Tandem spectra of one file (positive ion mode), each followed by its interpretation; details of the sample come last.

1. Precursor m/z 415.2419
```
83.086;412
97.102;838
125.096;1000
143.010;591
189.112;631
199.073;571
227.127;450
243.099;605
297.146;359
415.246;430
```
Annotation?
By mass alone: 125.096 C8H13O+, 97.102 C7H13+, 83.086 C6H11+. No confident formula. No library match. RT = 271 s

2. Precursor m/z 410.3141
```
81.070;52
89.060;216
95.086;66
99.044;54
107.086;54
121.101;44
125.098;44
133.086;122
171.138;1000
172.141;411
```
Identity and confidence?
By mass alone: 107.086 C8H11+, 99.044 C5H7O2+, 95.086 C7H11+, 89.060 C4H9O2+, 81.070 C6H9+. Commonly read as 89.060 (polyethylene glycol unit), though other structures fit. No confident formula. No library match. RT = 274 s

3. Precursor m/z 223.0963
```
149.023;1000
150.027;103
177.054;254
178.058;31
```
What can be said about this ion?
Likely Diethyl phthalate, CCOC(=O)c1ccccc1C(=O)OCC (C12H14O4, [M+H]+). (p = 0.86). RT = 267 s.
Chance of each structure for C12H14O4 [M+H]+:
  Diethyl phthalate, CCOC(=O)c1ccccc1C(=O)OCC, p=0.86
  something else, p=0.14
Peaks:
  m/z 149.023 C8H5O3+ (C4H10O lost)
  m/z 177.054 C10H9O3+ (C2H6O lost)

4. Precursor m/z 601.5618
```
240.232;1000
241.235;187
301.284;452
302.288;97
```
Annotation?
Best ion formula, uncertain: C34H73N4O4+. (p = 0.87). RT = 267 s.
Chance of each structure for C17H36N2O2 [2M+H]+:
  lauramidopropyl dimethylamine oxide, CCCCCCCCCCCC(=O)NCCC[N+](C)(C)[O-], p=0.30
  something else, p=0.70
Peaks:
  m/z 240.232 C15H30NO+
  m/z 301.284 C17H37N2O2+

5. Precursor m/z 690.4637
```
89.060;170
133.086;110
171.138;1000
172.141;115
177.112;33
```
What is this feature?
Likely CCCCCCCC(=O)OCCOCCOCCOCCOCCOCCOCCOCCOCCOCCOCCOCCO (C32H64O14, [M+NH4]+). Class: Fatty Acyls. (p = 0.77). RT = 278 s.
Chance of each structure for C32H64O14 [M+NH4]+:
  CCCCCCCC(=O)OCCOCCOCCOCCOCCOCCOCCOCCOCCOCCOCCOCCO, p=0.77
  something else, p=0.23
Peaks:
  m/z 89.060 C4H9O2+ (piece *CCOCCO)
  m/z 171.138 C10H19O2+ (piece *CCOC(=O)CCCCCCC)

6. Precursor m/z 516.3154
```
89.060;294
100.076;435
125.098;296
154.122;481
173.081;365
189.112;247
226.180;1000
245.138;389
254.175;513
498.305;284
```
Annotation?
Neutral losses: H2O to 498.305. Candidate ion formulas, none certain: C26H46NO9+, score 0.88. Top candidate: [M+H]+ of C26H45NO9. Under C26H46NO9+: main product ions: 498.305 C26H44NO8+, 254.175 C14H24NO3+, 245.138 C12H21O5+, 226.180 C13H24NO2+, 189.112 C9H17O4+, 173.081 C8H13O4+, 154.122 C9H16NO+, 100.076 C5H10NO+, 89.060 C4H9O2+. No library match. RT = 271 s

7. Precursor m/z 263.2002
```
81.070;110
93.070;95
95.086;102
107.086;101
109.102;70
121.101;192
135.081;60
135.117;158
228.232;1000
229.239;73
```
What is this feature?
Ion formula C17H27O2+; adduct and structure open. Much of the strong signal is not assigned to this ion. RT = 271 s

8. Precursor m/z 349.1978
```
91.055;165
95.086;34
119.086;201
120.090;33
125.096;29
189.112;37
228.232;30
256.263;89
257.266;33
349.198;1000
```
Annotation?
Ion C18H30NaO5+, likely [M+Na]+ of C18H30O5; structure open. This ion alone may not settle the call. (p = 0.79). RT = 269 s.
Peaks:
  m/z 91.055 C7H7+
  m/z 95.086 C7H11+
  m/z 119.086 C9H11+
  m/z 125.096 C8H13O+
  m/z 189.112 C9H17O4+
  m/z 349.198 C18H30NaO5+ precursor

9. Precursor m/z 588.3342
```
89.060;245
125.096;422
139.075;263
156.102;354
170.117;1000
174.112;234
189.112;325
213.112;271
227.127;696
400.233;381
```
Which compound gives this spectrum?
Best ion formula, uncertain: C29H50NO11+. (p = 0.59). RT = 266 s.
Peaks:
  m/z 89.060 C4H9O2+
  m/z 125.096 C8H13O+
  m/z 139.075 C8H11O2+
  m/z 156.102 C8H14NO2+
  m/z 170.117 C9H16NO2+
  m/z 174.112 C8H16NO3+
  m/z 189.112 C9H17O4+
  m/z 213.112 C11H17O4+
  m/z 227.127 C12H19O4+
  m/z 400.233 C20H34NO7+

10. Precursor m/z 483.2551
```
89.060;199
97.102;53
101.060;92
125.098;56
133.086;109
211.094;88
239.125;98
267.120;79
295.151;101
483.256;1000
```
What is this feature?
Best ion formula, uncertain: C23H40NaO9+. This ion alone may not settle the call. (p = 0.78). RT = 268 s.
Peaks:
  m/z 89.060 C4H9O2+
  m/z 97.102 C7H13+
  m/z 101.060 C5H9O2+
  m/z 211.094 C9H16NaO4+
  m/z 239.125 C11H20NaO4+
  m/z 267.120 C12H20NaO5+
  m/z 295.151 C14H24NaO5+
  m/z 483.256 C23H40NaO9+ precursor

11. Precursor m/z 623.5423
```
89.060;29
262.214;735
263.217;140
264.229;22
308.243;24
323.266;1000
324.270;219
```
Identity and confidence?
Best ion formula, uncertain: C34H72N4NaO4+. (p = 0.51). RT = 268 s

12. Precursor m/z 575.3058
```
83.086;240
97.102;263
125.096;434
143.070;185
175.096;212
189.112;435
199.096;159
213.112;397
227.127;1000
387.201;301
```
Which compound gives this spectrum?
Best ion formula, uncertain: C28H47O12+. RT = 276 s.
Peaks:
  m/z 83.086 C6H11+
  m/z 97.102 C7H13+
  m/z 125.096 C8H13O+
  m/z 143.070 C7H11O3+
  m/z 175.096 C8H15O4+
  m/z 189.112 C9H17O4+
  m/z 199.096 C10H15O4+
  m/z 213.112 C11H17O4+
  m/z 227.127 C12H19O4+
  m/z 387.201 C19H31O8+

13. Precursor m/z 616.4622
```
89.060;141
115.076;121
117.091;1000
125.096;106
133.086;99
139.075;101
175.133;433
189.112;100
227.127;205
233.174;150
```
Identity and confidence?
[M+NH4]+ of C30H62O11; best candidate, uncertain: PPG (10), CC(O)COC(C)COC(C)COC(C)COC(C)COC(C)COC(C)COC(C)COC(C)COC(C)CO. (p = 0.65). RT = 270 s.
Chance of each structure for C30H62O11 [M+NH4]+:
  PPG (10), CC(O)COC(C)COC(C)COC(C)COC(C)COC(C)COC(C)COC(C)COC(C)COC(C)CO, p=0.65
  CC(O)COC(C)COC(C)COC(C)COC(C)COCC(C)OCC(C)OCC(C)OCC(C)OCC(C)O, p=0.07
  something else, p=0.28
Peaks:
  m/z 89.060 C4H9O2+
  m/z 115.076 C6H11O2+
  m/z 117.091 C6H13O2+
  m/z 125.096 C8H13O+
  m/z 139.075 C8H11O2+
  m/z 175.133 C9H19O3+
  m/z 189.112 C9H17O4+
  m/z 227.127 C12H19O4+
  m/z 233.174 C12H25O4+

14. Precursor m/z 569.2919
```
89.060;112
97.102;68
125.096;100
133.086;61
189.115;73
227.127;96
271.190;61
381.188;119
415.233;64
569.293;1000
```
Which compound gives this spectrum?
Best ion formula, uncertain: C27H46NaO11+. (p = 0.64). RT = 269 s.
Peaks:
  m/z 89.060 C4H9O2+
  m/z 97.102 C7H13+
  m/z 125.096 C8H13O+
  m/z 227.127 C12H19O4+
  m/z 271.190 C15H27O4+
  m/z 381.188 C18H30NaO7+
  m/z 569.293 C27H46NaO11+ precursor

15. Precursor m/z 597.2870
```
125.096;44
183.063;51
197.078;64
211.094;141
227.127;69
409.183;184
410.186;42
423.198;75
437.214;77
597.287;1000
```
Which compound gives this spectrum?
Best ion formula, uncertain: C28H46NaO12+. RT = 276 s.
Peaks:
  m/z 125.096 C8H13O+
  m/z 183.063 C7H12NaO4+
  m/z 197.078 C8H14NaO4+
  m/z 211.094 C9H16NaO4+
  m/z 227.127 C12H19O4+
  m/z 409.183 C19H30NaO8+
  m/z 423.198 C20H32NaO8+
  m/z 437.214 C21H34NaO8+
  m/z 597.287 C28H46NaO12+ precursor

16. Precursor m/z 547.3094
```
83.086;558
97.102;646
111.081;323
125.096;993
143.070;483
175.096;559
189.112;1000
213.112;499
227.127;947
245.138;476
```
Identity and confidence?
Best ion formula, uncertain: C27H47O11+. RT = 268 s.
Peaks:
  m/z 83.086 C6H11+
  m/z 97.102 C7H13+
  m/z 111.081 C7H11O+
  m/z 125.096 C8H13O+
  m/z 143.070 C7H11O3+
  m/z 175.096 C8H15O4+
  m/z 189.112 C9H17O4+
  m/z 213.112 C11H17O4+
  m/z 227.127 C12H19O4+
  m/z 245.138 C12H21O5+

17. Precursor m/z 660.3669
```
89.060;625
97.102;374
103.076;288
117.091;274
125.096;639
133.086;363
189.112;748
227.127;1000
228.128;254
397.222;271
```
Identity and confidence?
By mass alone: 125.096 C8H13O+, 117.091 C6H13O2+, 103.076 C5H11O2+, 97.102 C7H13+, 89.060 C4H9O2+. Commonly read as 89.060 (polyethylene glycol unit), though other structures fit. No confident formula. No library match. RT = 272 s

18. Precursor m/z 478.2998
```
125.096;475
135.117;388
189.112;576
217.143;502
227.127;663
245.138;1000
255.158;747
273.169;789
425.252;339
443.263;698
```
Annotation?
Best ion formula, uncertain: C23H44NO9+. RT = 268 s.
Peaks:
  m/z 125.096 C8H13O+
  m/z 135.117 C10H15+
  m/z 189.112 C9H17O4+
  m/z 217.143 C11H21O4+
  m/z 227.127 C12H19O4+
  m/z 245.138 C12H21O5+
  m/z 255.158 C14H23O4+
  m/z 273.169 C14H25O5+
  m/z 425.252 C23H37O7+ (2 H2O + NH3 lost)
  m/z 443.263 C23H39O8+ (H2O + NH3 lost)

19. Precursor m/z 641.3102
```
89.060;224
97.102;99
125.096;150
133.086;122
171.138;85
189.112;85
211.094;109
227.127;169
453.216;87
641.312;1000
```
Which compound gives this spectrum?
Ion C30H50NaO13+, likely [M+Na]+ of C30H50O13; structure open. This ion alone may not settle the call. (p = 0.71). RT = 273 s.
Peaks:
  m/z 89.060 C4H9O2+
  m/z 97.102 C7H13+
  m/z 125.096 C8H13O+
  m/z 171.138 C10H19O2+
  m/z 189.112 C9H17O4+
  m/z 211.094 C9H16NaO4+
  m/z 227.127 C12H19O4+
  m/z 641.312 C30H50NaO13+ precursor

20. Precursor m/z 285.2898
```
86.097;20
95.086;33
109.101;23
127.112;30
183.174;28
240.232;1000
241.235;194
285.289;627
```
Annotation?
[M+H]+ of C17H36N2O; probably N-[3-(Dimethylamino)propyl]dodecanamide, CCCCCCCCCCCC(=O)NCCCN(C)C or a near isomer. (p = 0.90). RT = 272 s.
Chance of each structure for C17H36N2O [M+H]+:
  N-[3-(Dimethylamino)propyl]dodecanamide, CCCCCCCCCCCC(=O)NCCCN(C)C, p=0.90
  something else, p=0.10
Peaks:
  m/z 240.232 C15H30NO+ (C2H7N lost)
  m/z 285.289 C17H37N2O+ precursor

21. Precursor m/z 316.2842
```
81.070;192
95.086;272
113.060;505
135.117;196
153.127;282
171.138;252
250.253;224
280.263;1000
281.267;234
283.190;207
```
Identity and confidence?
Ion C18H38NO3+, likely [M+H]+ of C18H37NO3; structure open. (p = 0.72). RT = 277 s.
Peaks:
  m/z 81.070 C6H9+
  m/z 95.086 C7H11+
  m/z 113.060 C6H9O2+
  m/z 135.117 C10H15+
  m/z 153.127 C10H17O+
  m/z 171.138 C10H19O2+
  m/z 250.253 C17H32N+ (CH6O3 lost)
  m/z 280.263 C18H34NO+ (2 H2O lost)

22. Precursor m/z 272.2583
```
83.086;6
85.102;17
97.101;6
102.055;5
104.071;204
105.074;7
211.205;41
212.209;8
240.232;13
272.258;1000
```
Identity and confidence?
[M+H]+ of C16H33NO2; probably 2-(Dodecyldimethylammonio)acetate, CCCCCCCCCCCC[N+](C)(C)CC(=O)[O-] or a near isomer. Class: Carboxylic acids and derivatives. (p = 0.77). RT = 273 s.
Chance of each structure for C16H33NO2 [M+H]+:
  2-(Dodecyldimethylammonio)acetate, CCCCCCCCCCCC[N+](C)(C)CC(=O)[O-], p=0.77
  something else, p=0.23
Peaks:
  m/z 85.102 C6H13+
  m/z 104.071 C4H10NO2+
  m/z 211.205 C14H27O+ (C2H7NO lost)
  m/z 240.232 C15H30NO+ (CH4O lost)
  m/z 272.258 C16H34NO2+ precursor

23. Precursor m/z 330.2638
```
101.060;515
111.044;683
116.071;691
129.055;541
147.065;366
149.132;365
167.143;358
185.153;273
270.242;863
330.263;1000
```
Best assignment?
Ion formula C18H36NO4+; adduct and structure open. This scan alone may not settle the call. (p = 0.94). RT = 275 s.
Chance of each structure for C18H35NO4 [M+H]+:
  CCCCCCCCCCCCNC(C(=O)O)C(C)OC(C)=O, p=0.18
  3-[2-carboxyethyl(dodecyl)amino]propanoic acid, CCCCCCCCCCCCN(CCC(=O)O)CCC(=O)O, p=0.07
  something else, p=0.75
Peaks:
  m/z 101.060 C5H9O2+
  m/z 111.044 C6H7O2+
  m/z 116.071 C5H10NO2+
  m/z 129.055 C6H9O3+
  m/z 147.065 C6H11O4+
  m/z 149.132 C11H17+
  m/z 167.143 C11H19O+
  m/z 185.153 C11H21O2+
  m/z 270.242 C16H32NO2+ (C2H4O2 lost)
  m/z 330.263 C18H36NO4+ precursor

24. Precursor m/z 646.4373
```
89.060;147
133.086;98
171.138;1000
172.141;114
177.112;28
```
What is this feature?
Likely CCCCCCCC(=O)OCCOCCOCCOCCOCCOCCOCCOCCOCCOCCOCCO (C30H60O13, [M+NH4]+). (p = 0.73). RT = 278 s.
Chance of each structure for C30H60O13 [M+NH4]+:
  CCCCCCCC(=O)OCCOCCOCCOCCOCCOCCOCCOCCOCCOCCOCCO, p=0.73
  CCCCC(CC)C(=O)OCCOCCOCCOCCOCCOCCOCCOCCOCCOCCOCCO, p=0.07
  something else, p=0.20
Peaks:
  m/z 89.060 C4H9O2+ (piece *CCOCCO)
  m/z 171.138 C10H19O2+ (piece *CCOC(=O)CCCCCCC)

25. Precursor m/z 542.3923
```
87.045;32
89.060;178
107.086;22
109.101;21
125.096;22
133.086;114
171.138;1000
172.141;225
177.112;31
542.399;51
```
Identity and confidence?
By mass alone: 89.060 C4H9O2+. Commonly read as 89.060 (polyethylene glycol unit), though other structures fit. No confident formula. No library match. RT = 275 s

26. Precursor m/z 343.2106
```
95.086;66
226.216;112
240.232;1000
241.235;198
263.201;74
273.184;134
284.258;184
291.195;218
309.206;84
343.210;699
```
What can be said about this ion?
By mass alone: 95.086 C7H11+. No confident formula. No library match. RT = 273 s

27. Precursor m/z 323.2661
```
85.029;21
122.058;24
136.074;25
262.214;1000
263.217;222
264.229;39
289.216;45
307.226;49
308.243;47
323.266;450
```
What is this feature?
Ion C17H36N2NaO2+, likely [M+Na]+ of C17H36N2O2; structure open. This ion alone may not settle the call. (p = 0.78). RT = 267 s.
Peaks:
  m/z 262.214 C15H29NNaO+ (C2H7NO lost)
  m/z 323.266 C17H36N2NaO2+ precursor

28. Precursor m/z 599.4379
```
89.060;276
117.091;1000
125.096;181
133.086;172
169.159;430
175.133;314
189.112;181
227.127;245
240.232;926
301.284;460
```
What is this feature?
[M+H]+ of C30H62O11; probably PPG (10), CC(O)COC(C)COC(C)COC(C)COC(C)COC(C)COC(C)COC(C)COC(C)COC(C)CO or a near isomer. Class: Organooxygen compounds. This scan alone may not settle the call. (p = 0.83). RT = 272 s.
Chance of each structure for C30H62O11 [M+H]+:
  PPG (10), CC(O)COC(C)COC(C)COC(C)COC(C)COC(C)COC(C)COC(C)COC(C)COC(C)CO, p=0.41
  CC(O)COC(C)COC(C)COC(C)COC(C)COCC(C)OCC(C)OCC(C)OCC(C)OCC(C)O, p=0.07
  something else, p=0.52
Peaks:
  m/z 89.060 C4H9O2+
  m/z 117.091 C6H13O2+
  m/z 125.096 C8H13O+
  m/z 169.159 C11H21O+
  m/z 175.133 C9H19O3+
  m/z 189.112 C9H17O4+
  m/z 227.127 C12H19O4+

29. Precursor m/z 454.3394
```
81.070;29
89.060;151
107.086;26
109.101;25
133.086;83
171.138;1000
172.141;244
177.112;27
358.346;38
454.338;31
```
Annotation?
[M+NH4]+ of C22H44O8; best candidate, uncertain: CCCCCCCC(=O)OCCOCCOCCOCCOCCOCCOCC. Class: Fatty Acyls. (p = 0.56). RT = 274 s.
Chance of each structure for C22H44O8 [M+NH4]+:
  CCCCCCCC(=O)OCCOCCOCCOCCOCCOCCOCC, p=0.56
  CCCCC(CC)C(=O)OCCOCCOCCOCCOCCOCCOCC, p=0.08
  something else, p=0.36
Peaks:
  m/z 89.060 C4H9O2+
  m/z 171.138 C10H19O2+
  m/z 454.338 C22H48NO8+ precursor

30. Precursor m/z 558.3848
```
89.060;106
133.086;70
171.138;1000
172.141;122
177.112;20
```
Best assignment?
Likely CCCCCCCC(=O)OCCOCCOCCOCCOCCOCCOCCOCCOCCO (C26H52O11, [M+NH4]+). Class: Fatty Acyls. (p = 0.74). RT = 276 s.
Chance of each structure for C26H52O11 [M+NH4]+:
  CCCCCCCC(=O)OCCOCCOCCOCCOCCOCCOCCOCCOCCO, p=0.74
  CCCCC(CC)C(=O)OCCOCCOCCOCCOCCOCCOCCOCCOCCO, p=0.05
  something else, p=0.21
Peaks:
  m/z 89.060 C4H9O2+ (piece *CCOCCO)
  m/z 171.138 C10H19O2+ (piece *CCOC(=O)CCCCCCC)

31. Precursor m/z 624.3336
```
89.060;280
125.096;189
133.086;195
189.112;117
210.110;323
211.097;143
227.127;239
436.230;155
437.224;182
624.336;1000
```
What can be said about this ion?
Ion C30H51NNaO11+, likely [M+Na]+ of C30H51NO11; structure open. (p = 0.77). RT = 277 s.
Peaks:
  m/z 89.060 C4H9O2+
  m/z 125.096 C8H13O+
  m/z 189.112 C9H17O4+
  m/z 210.110 C9H17NNaO3+
  m/z 211.097 C11H15O4+
  m/z 227.127 C12H19O4+
  m/z 436.230 C21H35NNaO7+
  m/z 624.336 C30H51NNaO11+ precursor

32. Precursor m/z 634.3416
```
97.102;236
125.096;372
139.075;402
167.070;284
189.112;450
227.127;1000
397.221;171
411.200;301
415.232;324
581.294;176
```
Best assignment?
Best ion formula, uncertain: C30H52NO13+. (p = 0.69). RT = 270 s.
Peaks:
  m/z 97.102 C7H13+
  m/z 125.096 C8H13O+
  m/z 139.075 C8H11O2+
  m/z 167.070 C9H11O3+
  m/z 189.112 C9H17O4+
  m/z 227.127 C12H19O4+
  m/z 397.221 C21H33O7+
  m/z 411.200 C21H31O8+
  m/z 415.232 C21H35O8+
  m/z 581.294 C30H45O11+ (2 H2O + NH3 lost)

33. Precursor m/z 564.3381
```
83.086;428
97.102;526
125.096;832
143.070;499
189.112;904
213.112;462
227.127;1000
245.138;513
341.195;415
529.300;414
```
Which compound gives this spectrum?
Best ion formula, uncertain: C27H50NO11+. RT = 268 s.
Peaks:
  m/z 83.086 C6H11+
  m/z 97.102 C7H13+
  m/z 125.096 C8H13O+
  m/z 143.070 C7H11O3+
  m/z 189.112 C9H17O4+
  m/z 213.112 C11H17O4+
  m/z 227.127 C12H19O4+
  m/z 245.138 C12H21O5+
  m/z 341.195 C18H29O6+
  m/z 529.300 C27H45O10+ (H2O + NH3 lost)

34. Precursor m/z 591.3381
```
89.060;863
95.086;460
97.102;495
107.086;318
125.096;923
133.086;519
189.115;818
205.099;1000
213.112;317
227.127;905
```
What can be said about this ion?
Best ion formula, uncertain: C29H51O12+. This ion alone may not settle the call. (p = 0.75). RT = 266 s.
Peaks:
  m/z 89.060 C4H9O2+
  m/z 95.086 C7H11+
  m/z 97.102 C7H13+
  m/z 107.086 C8H11+
  m/z 125.096 C8H13O+
  m/z 213.112 C11H17O4+
  m/z 227.127 C12H19O4+

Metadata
Listed for the study as a whole: Homo sapiens, environmental samples
Acquired on: Orbitrap (Q-Exactive)
Study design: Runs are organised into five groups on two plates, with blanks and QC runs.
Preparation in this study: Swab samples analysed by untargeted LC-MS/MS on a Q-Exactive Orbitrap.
Sample: material: swab
